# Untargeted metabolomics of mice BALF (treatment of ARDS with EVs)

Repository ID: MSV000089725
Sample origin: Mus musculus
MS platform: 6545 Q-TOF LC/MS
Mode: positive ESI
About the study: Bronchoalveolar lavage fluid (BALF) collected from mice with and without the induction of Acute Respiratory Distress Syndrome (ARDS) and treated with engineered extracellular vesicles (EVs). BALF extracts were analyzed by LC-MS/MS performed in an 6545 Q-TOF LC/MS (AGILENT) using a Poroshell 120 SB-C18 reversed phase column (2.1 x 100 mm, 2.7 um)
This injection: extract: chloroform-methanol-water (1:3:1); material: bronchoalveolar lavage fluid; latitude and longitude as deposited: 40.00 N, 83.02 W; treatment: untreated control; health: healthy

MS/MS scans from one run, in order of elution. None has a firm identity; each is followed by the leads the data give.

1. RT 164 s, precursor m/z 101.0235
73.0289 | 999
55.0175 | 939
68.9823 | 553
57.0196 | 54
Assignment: Ion formula C4H5O3+; adduct and structure open. (p = 1.00).
Structure candidates, most likely first: Succinic acid, O=C(O)CCC(=O)O as [M+H-H2O]+ (0.30) | Succinic anhydride, O=C1CCC(=O)O1 as [M+H]+ (0.06) | none of these (0.64)
Peak formulas, by exact mass: 55.0175 C3H3O+ loss of CH2O2 | 73.0289 C3H5O2+ loss of CO

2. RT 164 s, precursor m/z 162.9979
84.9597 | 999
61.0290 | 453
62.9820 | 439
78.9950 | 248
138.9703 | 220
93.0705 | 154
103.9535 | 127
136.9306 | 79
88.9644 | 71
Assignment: Likely inorganic or metal-containing ion. This scan alone may not settle the call. (p = 0.75)

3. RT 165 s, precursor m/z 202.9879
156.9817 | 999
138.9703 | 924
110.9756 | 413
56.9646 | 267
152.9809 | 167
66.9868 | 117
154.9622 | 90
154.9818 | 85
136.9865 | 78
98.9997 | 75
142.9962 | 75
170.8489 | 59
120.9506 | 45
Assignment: Likely inorganic or metal-containing ion. (p = 0.80)

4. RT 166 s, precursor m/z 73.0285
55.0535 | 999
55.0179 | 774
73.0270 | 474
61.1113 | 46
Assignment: Best ion formula, uncertain: C3H5O2+. May be an in-source fragment.

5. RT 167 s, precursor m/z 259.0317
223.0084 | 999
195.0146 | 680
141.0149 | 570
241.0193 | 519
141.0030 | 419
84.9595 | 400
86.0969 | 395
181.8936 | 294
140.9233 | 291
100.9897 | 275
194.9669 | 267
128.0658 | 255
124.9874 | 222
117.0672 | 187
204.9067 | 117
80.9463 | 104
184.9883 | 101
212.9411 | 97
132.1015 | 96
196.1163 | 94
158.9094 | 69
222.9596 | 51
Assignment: Losses from the precursor: H2O to 241.0193, CH2O2 + H2O to 195.0146.

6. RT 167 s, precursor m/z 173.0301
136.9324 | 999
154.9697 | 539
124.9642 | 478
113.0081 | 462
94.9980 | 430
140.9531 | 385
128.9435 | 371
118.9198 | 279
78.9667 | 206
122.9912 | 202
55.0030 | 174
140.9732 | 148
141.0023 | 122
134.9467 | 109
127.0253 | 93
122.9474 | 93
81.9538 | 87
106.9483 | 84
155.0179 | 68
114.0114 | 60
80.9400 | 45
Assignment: Likely inorganic or metal-containing ion. This scan alone may not settle the call. (p = 0.78)

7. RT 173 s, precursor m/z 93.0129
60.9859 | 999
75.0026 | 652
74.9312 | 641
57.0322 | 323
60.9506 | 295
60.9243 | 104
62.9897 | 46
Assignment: Likely inorganic or metal-containing ion. This scan alone may not settle the call. (p = 0.72)

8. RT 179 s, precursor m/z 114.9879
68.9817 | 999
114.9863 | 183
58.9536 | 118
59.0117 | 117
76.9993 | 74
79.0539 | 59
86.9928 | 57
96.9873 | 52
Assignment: Likely inorganic or metal-containing ion. (p = 0.80)

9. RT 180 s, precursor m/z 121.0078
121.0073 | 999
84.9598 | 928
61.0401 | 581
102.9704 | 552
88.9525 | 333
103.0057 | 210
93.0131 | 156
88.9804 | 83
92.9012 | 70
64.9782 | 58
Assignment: Likely inorganic or metal-containing ion. (p = 0.80)

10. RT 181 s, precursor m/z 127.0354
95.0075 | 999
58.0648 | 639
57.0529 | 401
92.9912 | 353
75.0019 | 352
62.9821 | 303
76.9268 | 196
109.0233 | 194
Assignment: Reads as magnesium adduct ion (MgC3H7N2O2+). This scan alone may not settle the call. (p = 0.52)

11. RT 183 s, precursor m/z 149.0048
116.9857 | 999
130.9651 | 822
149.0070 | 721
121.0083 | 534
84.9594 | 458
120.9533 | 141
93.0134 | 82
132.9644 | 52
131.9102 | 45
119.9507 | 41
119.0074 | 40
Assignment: Likely inorganic or metal-containing ion. (p = 0.80)

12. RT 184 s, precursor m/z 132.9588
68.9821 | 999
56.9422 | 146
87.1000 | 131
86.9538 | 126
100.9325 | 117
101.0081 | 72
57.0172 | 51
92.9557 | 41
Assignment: Likely inorganic or metal-containing ion. (p = 0.80)

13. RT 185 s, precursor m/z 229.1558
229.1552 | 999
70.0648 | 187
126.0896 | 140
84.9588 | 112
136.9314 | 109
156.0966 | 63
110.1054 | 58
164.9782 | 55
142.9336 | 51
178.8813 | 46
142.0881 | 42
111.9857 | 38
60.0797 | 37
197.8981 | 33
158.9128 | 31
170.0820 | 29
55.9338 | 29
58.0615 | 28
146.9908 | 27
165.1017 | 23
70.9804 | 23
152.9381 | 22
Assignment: Best ion formula, uncertain: C11H21N2O3+.

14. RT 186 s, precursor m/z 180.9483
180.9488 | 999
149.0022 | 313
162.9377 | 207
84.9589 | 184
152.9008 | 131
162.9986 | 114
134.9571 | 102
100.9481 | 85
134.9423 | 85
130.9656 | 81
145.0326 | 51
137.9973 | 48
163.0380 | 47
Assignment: Likely inorganic or metal-containing ion. (p = 0.80)

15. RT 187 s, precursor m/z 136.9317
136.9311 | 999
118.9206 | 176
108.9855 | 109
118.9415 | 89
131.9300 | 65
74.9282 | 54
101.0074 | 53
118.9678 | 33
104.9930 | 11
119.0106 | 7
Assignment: Likely inorganic or metal-containing ion. This scan alone may not settle the call. (p = 0.71)

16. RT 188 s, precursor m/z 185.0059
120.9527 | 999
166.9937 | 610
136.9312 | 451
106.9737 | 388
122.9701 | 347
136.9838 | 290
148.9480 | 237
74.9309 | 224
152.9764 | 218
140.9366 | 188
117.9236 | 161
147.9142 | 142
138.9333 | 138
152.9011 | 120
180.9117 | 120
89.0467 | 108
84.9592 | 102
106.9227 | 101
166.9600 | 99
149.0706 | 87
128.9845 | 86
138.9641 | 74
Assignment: Likely inorganic or metal-containing ion. This scan alone may not settle the call. (p = 0.77)

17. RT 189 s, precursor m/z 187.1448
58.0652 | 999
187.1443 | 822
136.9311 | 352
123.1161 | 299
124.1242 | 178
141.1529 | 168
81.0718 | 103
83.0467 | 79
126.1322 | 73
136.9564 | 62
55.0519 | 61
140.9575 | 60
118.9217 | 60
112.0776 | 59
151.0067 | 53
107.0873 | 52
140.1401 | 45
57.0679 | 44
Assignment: Best ion formula, uncertain: C9H19N2O2+. The call may need more than this one scan.

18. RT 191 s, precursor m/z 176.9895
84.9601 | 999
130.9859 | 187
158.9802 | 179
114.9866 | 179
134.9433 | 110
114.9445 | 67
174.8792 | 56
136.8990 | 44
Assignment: Likely inorganic or metal-containing ion. (p = 0.80)

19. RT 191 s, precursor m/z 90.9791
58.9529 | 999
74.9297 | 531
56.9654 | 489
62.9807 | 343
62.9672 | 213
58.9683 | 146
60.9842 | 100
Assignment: Likely inorganic or metal-containing ion. (p = 0.80)

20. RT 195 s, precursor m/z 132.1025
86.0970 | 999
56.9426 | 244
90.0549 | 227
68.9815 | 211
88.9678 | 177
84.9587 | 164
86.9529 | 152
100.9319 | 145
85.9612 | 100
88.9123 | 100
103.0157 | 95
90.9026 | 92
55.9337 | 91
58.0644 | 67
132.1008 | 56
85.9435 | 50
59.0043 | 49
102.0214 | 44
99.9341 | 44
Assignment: C6H14NO2+; most likely C6H13NO2 as [M+H]+. No structure assigned.

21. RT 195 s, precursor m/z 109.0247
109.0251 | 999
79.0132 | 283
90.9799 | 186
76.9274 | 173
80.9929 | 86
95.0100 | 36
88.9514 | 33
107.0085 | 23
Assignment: Losses from the precursor: C2H4 to 80.9929, CH2O to 79.0132.

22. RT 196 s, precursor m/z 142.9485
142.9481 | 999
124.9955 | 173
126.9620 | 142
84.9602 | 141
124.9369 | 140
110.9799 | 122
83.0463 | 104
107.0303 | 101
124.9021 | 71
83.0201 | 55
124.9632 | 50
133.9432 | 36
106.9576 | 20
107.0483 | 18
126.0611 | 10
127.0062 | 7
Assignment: Likely inorganic or metal-containing ion. This scan alone may not settle the call. (p = 0.72)
